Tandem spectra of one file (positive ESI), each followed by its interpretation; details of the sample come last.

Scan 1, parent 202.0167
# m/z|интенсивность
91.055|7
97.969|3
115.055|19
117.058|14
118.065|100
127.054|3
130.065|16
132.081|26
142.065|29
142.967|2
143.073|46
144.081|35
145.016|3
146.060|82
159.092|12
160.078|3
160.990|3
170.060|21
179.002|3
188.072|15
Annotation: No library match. No confident formula. Retention time: 1.5 min.

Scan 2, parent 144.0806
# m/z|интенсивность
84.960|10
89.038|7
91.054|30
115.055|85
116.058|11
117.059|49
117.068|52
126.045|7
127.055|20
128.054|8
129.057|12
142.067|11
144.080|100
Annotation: The ion is C10H10N+. A better scan would help confirm this. Confidence 0.98. Retention time: 1.9 min.
Annotated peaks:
  m/z 144.080 precursor
  m/z 129.057 C9H7N+•
  m/z 127.055 C10H7+
  m/z 115.055 C9H7+
  m/z 91.054 C7H7+
  m/z 89.038 C7H5+

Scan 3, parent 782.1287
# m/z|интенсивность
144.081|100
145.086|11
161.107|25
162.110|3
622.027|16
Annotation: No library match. No confident formula. Fragments with one fitting formula: 161.107 C10H13N2+, 144.081 C10H10N+. Retention time: 1.9 min.

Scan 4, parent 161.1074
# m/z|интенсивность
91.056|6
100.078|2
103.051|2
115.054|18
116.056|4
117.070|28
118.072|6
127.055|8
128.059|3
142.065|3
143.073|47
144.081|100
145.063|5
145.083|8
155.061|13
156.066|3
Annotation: [M+H]+ of C10H12N2, probably Tryptamine, NCCc1c[nH]c2ccccc12. Confidence 0.83. Retention time: 1.9 min.
Chance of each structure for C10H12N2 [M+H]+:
  Tryptamine, NCCc1c[nH]c2ccccc12 0.83
  something else 0.17
Annotated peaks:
  m/z 144.081 C10H10N+
  m/z 143.073 C10H9N+•
  m/z 117.070 C9H9+
  m/z 115.054 C9H7+

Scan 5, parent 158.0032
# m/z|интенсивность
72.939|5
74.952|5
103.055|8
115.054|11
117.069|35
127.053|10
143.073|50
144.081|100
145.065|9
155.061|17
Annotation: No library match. No confident formula. Retention time: 1.9 min.

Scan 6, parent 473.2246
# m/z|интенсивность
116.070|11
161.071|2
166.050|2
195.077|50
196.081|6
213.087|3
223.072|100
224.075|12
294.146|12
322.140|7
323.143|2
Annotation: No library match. Formula candidates: C20H33N4O9+, score 0.11. Retention time: 2.2 min.

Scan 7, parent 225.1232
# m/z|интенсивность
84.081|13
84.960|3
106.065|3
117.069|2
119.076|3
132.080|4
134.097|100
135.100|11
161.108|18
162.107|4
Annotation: Best ion formula, uncertain: C11H17N2O3+. Confidence 0.63. Retention time: 2.2 min.
Annotated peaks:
  m/z 161.108 C10H13N2+
  m/z 134.097 C9H12N+
  m/z 84.081 C5H10N+

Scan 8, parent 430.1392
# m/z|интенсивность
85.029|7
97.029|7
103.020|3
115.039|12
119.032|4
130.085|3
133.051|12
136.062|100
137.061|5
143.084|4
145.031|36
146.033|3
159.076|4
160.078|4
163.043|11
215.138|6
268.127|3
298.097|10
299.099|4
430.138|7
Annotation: C16H24N5O7S+; most likely C16H23N5O7S as [M+H]+. No structure assigned. Class: 5'-deoxyribonucleosides. Confidence 0.85. Retention time: 2.5 min.
Chance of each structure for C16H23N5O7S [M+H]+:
  CSCC1OC(n2cnc3c(NC4OC(CO)C(O)C4O)ncnc32)C(O)C1O (in silico) 0.20
  something else 0.80
Annotated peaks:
  m/z 430.138 precursor
  m/z 298.097 C11H16N5O3S+
  m/z 215.138 C10H19N2O3+
  m/z 163.043 C6H11O3S+
  m/z 145.031 C6H9O2S+
  m/z 137.061 C8H9O2+
  m/z 136.062 C5H6N5+
  m/z 133.051 C6H5N4+
  m/z 115.039 C5H7O3+
  m/z 97.029 C5H5O2+
  m/z 85.029 C4H5O2+

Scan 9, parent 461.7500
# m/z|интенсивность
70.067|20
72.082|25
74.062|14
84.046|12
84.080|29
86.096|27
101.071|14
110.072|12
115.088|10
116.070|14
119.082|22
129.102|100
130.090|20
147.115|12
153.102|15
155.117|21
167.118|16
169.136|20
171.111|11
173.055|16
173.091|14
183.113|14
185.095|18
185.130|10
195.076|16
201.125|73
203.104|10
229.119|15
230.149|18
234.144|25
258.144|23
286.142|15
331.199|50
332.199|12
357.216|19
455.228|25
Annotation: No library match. No confident formula. Fragments with one fitting formula: 129.102 C6H13N2O+, 119.082 C4H11N2O2+, 116.070 C5H10NO2+, 101.071 C4H9N2O+, 84.080 C5H10N+, 72.082 C4H10N+. Retention time: 2.7 min.

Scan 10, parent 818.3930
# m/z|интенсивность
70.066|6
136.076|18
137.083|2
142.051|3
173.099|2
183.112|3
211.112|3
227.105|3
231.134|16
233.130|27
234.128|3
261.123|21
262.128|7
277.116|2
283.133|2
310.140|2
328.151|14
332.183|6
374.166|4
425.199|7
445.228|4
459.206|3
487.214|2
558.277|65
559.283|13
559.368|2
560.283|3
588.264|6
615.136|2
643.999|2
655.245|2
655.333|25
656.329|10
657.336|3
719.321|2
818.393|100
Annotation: Best ion formula, uncertain: C38H56N7O13+. Confidence 0.64. Retention time: 2.7 min.
Annotated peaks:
  m/z 818.393 precursor
  m/z 558.277 C24H40N5O10+
  m/z 261.123 C14H17N2O3+
  m/z 234.128 C17H16N+
  m/z 231.134 C10H19N2O4+
  m/z 227.105 C11H11N6+
  m/z 211.112 C15H15O+
  m/z 136.076 C8H10NO+

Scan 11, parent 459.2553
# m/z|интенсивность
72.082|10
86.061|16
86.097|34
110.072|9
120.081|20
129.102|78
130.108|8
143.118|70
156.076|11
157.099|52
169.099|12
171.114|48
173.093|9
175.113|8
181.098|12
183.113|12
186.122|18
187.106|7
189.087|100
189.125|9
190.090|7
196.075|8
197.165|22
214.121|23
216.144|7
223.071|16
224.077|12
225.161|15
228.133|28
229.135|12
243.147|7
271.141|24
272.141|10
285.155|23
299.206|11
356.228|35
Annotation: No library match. No confident formula. Fragments with one fitting formula: 156.076 C6H10N3O2+, 143.118 C7H15N2O+, 120.081 C8H10N+, 86.097 C5H12N+. Retention time: 2.8 min.

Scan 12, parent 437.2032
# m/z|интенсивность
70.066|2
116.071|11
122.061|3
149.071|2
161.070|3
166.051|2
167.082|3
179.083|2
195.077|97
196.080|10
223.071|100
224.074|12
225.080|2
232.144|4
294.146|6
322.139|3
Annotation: Best ion formula, uncertain: C20H29N4O7+. Confidence 0.58. Retention time: 2.9 min.
Annotated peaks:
  m/z 294.146 C14H20N3O4+
  m/z 223.071 C10H11N2O4+
  m/z 195.077 C9H11N2O3+
  m/z 116.071 C5H10NO2+

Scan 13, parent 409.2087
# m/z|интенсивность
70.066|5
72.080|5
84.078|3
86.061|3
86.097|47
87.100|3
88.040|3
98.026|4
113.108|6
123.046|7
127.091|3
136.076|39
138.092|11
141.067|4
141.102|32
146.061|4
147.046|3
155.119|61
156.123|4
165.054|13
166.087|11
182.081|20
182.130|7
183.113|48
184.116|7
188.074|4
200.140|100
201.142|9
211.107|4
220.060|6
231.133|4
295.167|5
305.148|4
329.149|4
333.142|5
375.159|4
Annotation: Tentatively Asn-Leu-Tyr, CC(C)CC(NC(=O)C(N)CC(N)=O)C(=O)NC(Cc1ccc(O)cc1)C(=O)O or a related isomer (C19H28N4O6, [M+H]+). Class: Polypeptides. Confidence 0.52. Retention time: 2.9 min.
Chance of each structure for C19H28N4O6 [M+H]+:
  Asn-Leu-Tyr, CC(C)CC(NC(=O)C(N)CC(N)=O)C(=O)NC(Cc1ccc(O)cc1)C(=O)O 0.42
  Asn-Ile-Tyr, CCC(C)C(NC(=O)C(N)CC(N)=O)C(=O)NC(Cc1ccc(O)cc1)C(=O)O 0.10
  something else 0.48
Annotated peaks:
  m/z 200.140 C9H18N3O2+
  m/z 183.113 C9H15N2O2+
  m/z 182.130 C9H16N3O+
  m/z 182.081 C9H12NO3+
  m/z 166.087 C9H12NO2+
  m/z 165.054 C9H9O3+
  m/z 155.119 C8H15N2O+
  m/z 141.102 C7H13N2O+
  m/z 138.092 C8H12NO+
  m/z 136.076 C8H10NO+
  m/z 113.108 C6H13N2+
  m/z 86.097 C5H12N+
  m/z 72.080 C4H10N+
  m/z 70.066 C4H8N+

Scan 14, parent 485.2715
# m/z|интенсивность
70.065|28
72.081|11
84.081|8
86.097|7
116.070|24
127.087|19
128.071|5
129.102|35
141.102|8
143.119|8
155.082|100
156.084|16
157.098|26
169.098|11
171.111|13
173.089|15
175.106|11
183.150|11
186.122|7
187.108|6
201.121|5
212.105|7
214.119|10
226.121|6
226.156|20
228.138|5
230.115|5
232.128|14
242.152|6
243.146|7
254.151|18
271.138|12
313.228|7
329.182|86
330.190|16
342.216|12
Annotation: C21H37N6O7+; most likely C21H36N6O7 as [M+H]+. No structure assigned. Confidence 0.79. Retention time: 2.9 min.
Annotated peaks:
  m/z 330.190 C14H26N4O5+•
  m/z 329.182 C14H25N4O5+
  m/z 254.151 C12H20N3O3+
  m/z 243.146 C10H19N4O3+
  m/z 228.138 C15H18NO+
  m/z 226.156 C11H20N3O2+
  m/z 214.119 C9H16N3O3+
  m/z 187.108 C8H15N2O3+
  m/z 183.150 C10H19N2O+
  m/z 169.098 C8H13N2O2+
  m/z 157.098 C7H13N2O2+
  m/z 155.082 C7H11N2O2+
  m/z 143.119 C7H15N2O+
  m/z 141.102 C7H13N2O+
  m/z 129.102 C6H13N2O+
  m/z 128.071 C6H10NO2+
  m/z 127.087 C6H11N2O+
  m/z 116.070 C5H10NO2+
  m/z 86.097 C5H12N+
  m/z 84.081 C5H10N+
  m/z 72.081 C4H10N+
  m/z 70.065 C4H8N+

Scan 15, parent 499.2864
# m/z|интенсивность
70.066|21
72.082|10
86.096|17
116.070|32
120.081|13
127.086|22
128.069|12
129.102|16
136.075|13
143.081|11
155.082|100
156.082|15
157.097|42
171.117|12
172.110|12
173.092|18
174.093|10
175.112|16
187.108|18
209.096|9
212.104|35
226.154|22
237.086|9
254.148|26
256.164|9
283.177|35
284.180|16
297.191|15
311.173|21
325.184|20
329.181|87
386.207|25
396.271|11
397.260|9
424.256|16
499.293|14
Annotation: Tentatively CC(NC(=O)C(NC(=O)CNC(=O)C1CCCN1C(=O)C(N)C(C)C)C(C)C)C(=O)NCC(=O)O or a related isomer (C22H38N6O7, [M+H]+). Class: Polypeptides. Confidence 0.51. Retention time: 2.9 min.
Annotated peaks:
  m/z 499.293 precursor
  m/z 424.256 C20H34N5O5+
  m/z 329.181 C14H25N4O5+
  m/z 311.173 C16H25NO5+•
  m/z 297.191 C13H29O7+
  m/z 283.177 C13H23N4O3+
  m/z 237.086 C11H13N2O4+
  m/z 212.104 C9H14N3O3+
  m/z 209.096 C15H13O+
  m/z 187.108 C8H15N2O3+
  m/z 175.112 C12H15O+
  m/z 173.092 C7H13N2O3+
  m/z 171.117 C13H15+
  m/z 157.097 C7H13N2O2+
  m/z 156.082 C11H10N+
  m/z 155.082 C7H11N2O2+
  m/z 143.081 C6H11N2O2+
  m/z 136.075 C8H10NO+
  m/z 129.102 C6H13N2O+
  m/z 127.086 C6H11N2O+
  m/z 120.081 C8H10N+
  m/z 86.096 C5H12N+
  m/z 70.066 C4H8N+

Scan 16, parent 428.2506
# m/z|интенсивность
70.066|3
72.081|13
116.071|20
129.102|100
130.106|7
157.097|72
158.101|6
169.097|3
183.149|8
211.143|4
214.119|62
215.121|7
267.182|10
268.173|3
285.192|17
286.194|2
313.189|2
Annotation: Tentatively CC(C)C(NC(=O)CN)C(=O)NCC(=O)NC(C(=O)N1CCCC1C(=O)O)C(C)C or a related isomer (C19H33N5O6, [M+H]+). Class: Polypeptides. Confidence 0.61. Retention time: 2.9 min.
Chance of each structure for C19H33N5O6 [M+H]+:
  CC(C)C(NC(=O)CN)C(=O)NCC(=O)NC(C(=O)N1CCCC1C(=O)O)C(C)C 0.61
  something else 0.39
Annotated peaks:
  m/z 285.192 C13H25N4O3+
  m/z 267.182 C13H23N4O2+
  m/z 214.119 C9H16N3O3+
  m/z 183.149 C10H19N2O+
  m/z 157.097 C7H13N2O2+
  m/z 129.102 C6H13N2O+
  m/z 116.071 C5H10NO2+
  m/z 72.081 C4H10N+

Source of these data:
Source: Acinonyx jubatus
Instrument: maXis
Sample metadata: material: feces; health: unhealthy (liver necrosis syndrome or other condition)
Data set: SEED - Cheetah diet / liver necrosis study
